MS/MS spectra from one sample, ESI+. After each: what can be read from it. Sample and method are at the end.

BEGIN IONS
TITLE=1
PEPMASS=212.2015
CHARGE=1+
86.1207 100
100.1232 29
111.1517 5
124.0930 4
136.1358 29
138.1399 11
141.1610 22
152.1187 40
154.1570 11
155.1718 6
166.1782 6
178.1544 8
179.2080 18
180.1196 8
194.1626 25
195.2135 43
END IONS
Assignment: Tentative composition C13H26NO+. Some main peaks are unassigned, so the spectrum may be mixed. tR 1898 s.

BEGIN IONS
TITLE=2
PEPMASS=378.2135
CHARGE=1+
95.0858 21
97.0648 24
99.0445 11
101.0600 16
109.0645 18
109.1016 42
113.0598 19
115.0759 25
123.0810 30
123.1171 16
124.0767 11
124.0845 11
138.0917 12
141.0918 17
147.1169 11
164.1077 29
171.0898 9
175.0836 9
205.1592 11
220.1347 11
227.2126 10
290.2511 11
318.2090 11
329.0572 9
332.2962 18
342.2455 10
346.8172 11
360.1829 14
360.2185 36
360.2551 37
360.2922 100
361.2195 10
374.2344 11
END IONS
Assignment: By mass alone: 164.1077 C10H14NO+, 147.1169 C11H15+, 141.0918 C8H13O2+, 138.0917 C8H12NO+, 124.0767 C7H10NO+, 123.1171 C9H15+, 123.0810 C8H11O+, 115.0759 C6H11O2+, 109.1016 C8H13+, 101.0600 C5H9O2+, 99.0445 C5H7O2+, 95.0858 C7H11+. tR 1900 s.

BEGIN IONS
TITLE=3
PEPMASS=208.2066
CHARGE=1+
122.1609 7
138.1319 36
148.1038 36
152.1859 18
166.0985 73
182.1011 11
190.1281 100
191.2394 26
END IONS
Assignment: Ion formula C14H26N+; adduct and structure open. This scan alone may not settle the call. Some main peaks are unassigned, so the spectrum may be mixed. tR 1898 s.

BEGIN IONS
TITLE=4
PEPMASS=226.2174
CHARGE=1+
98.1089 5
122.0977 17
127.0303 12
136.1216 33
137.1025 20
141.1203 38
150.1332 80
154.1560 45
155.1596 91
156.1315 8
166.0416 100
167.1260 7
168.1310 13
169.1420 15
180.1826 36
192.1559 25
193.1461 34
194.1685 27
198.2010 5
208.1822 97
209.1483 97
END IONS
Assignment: Tentative composition C14H28NO+. This scan alone may not settle the call. Some main peaks are unassigned, so the spectrum may be mixed. tR 1904 s.

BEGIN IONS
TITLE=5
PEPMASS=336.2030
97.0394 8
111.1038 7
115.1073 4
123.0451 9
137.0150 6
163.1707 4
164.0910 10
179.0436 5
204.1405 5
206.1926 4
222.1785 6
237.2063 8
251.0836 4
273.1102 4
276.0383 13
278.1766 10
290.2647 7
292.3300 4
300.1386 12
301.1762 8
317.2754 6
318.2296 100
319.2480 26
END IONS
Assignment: By mass alone: 123.0451 C7H7O2+, 97.0394 C4H5N2O+. tR 1901 s.

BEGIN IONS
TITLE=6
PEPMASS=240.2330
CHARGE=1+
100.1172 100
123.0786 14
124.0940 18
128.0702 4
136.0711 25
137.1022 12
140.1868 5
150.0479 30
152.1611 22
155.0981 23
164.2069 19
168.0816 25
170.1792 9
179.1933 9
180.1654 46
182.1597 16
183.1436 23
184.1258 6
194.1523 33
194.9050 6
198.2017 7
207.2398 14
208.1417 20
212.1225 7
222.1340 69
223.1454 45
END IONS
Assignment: Tentative composition C15H30NO+. Some main peaks are unassigned, so the spectrum may be mixed. tR 1899 s.

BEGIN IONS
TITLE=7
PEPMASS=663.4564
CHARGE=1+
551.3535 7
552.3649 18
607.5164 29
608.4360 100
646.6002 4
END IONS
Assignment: [M+H]+ of C42H63O4P, probably Tris(2,4-di-tert-butylphenyl)phosphate, CC(C)(C)c1ccc(OP(=O)(Oc2ccc(C(C)(C)C)cc2C(C)(C)C)Oc2ccc(C(C)(C)C)cc2C(C)(C)C)c(C(C)(C)C)c1. This scan alone may not settle the call. tR 1905 s.
Structure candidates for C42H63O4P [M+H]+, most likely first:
- Tris(2,4-di-tert-butylphenyl)phosphate, CC(C)(C)c1ccc(OP(=O)(Oc2ccc(C(C)(C)C)cc2C(C)(C)C)Oc2ccc(C(C)(C)C)cc2C(C)(C)C)c(C(C)(C)C)c1 0.77
- none of these 0.23
Peak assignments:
- 608.4360 C39H61O3P+•

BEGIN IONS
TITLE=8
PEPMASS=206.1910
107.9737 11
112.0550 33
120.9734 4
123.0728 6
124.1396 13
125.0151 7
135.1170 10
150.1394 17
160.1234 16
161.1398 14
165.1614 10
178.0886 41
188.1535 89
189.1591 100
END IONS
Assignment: By mass alone: 135.1170 C10H15+. tR 1899 s.

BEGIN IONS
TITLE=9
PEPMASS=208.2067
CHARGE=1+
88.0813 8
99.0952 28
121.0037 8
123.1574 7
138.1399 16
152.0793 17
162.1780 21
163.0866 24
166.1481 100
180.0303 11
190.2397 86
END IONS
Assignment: Tentative composition C14H26N+. Some main peaks are unassigned, so the spectrum may be mixed. tR 1906 s.

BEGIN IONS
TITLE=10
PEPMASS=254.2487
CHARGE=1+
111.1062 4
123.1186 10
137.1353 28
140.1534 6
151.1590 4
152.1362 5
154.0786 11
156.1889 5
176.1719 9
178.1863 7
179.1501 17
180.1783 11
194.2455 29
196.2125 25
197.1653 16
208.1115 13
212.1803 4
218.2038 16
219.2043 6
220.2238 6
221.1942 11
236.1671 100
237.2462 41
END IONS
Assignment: Tentative composition C16H32NO+. Some main peaks are unassigned, so the spectrum may be mixed. tR 1901 s.

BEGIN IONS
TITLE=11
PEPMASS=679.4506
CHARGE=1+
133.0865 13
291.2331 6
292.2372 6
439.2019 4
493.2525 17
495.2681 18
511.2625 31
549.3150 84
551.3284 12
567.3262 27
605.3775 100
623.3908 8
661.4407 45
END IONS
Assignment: Mass differences fit H2O to 661.4407. By mass alone: 133.0865 C6H13O3+. Candidate ion formulas, none certain: C44H59N2O4+ (score 0.19, explains 87%). tR 1903 s.

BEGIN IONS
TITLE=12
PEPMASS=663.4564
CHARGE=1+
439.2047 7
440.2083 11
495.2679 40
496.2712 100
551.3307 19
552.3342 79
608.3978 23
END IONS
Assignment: [M+H]+ of C42H63O4P, probably Tris(2,4-di-tert-butylphenyl)phosphate, CC(C)(C)c1ccc(OP(=O)(Oc2ccc(C(C)(C)C)cc2C(C)(C)C)Oc2ccc(C(C)(C)C)cc2C(C)(C)C)c(C(C)(C)C)c1. tR 1905 s.

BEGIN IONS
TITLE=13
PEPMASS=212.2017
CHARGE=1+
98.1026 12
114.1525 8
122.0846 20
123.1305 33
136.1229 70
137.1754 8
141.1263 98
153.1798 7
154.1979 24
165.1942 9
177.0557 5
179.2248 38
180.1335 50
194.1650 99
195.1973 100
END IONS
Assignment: Tentative composition C13H26NO+. This scan alone may not settle the call. tR 1907 s.

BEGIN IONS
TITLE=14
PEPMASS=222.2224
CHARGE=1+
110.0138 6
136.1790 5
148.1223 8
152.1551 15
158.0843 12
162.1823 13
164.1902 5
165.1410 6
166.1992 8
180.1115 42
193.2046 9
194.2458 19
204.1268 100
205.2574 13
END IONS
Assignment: Tentative composition C15H28N+. This scan alone may not settle the call. Some main peaks are unassigned, so the spectrum may be mixed. tR 1900 s.

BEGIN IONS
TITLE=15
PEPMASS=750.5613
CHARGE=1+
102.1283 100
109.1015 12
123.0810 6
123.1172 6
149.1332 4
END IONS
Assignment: By mass alone: 123.1172 C9H15+, 123.0810 C8H11O+, 109.1015 C8H13+, 102.1283 C6H16N+. tR 1905 s.

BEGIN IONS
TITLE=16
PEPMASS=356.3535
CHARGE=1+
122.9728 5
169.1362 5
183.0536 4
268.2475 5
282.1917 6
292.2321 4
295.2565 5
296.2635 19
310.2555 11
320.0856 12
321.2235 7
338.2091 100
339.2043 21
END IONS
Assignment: Tentative composition C22H46NO2+. Some main peaks are unassigned, so the spectrum may be mixed. tR 1903 s.

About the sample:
Sample origin: Homo sapiens
Instrument: LTQ Orbitrap Velos
Sample: treatment: SARS-CoV-2 infection (USA-WA1/2020); time: 24 h; material: cells; strain: HEK293T-ACE2
Dataset: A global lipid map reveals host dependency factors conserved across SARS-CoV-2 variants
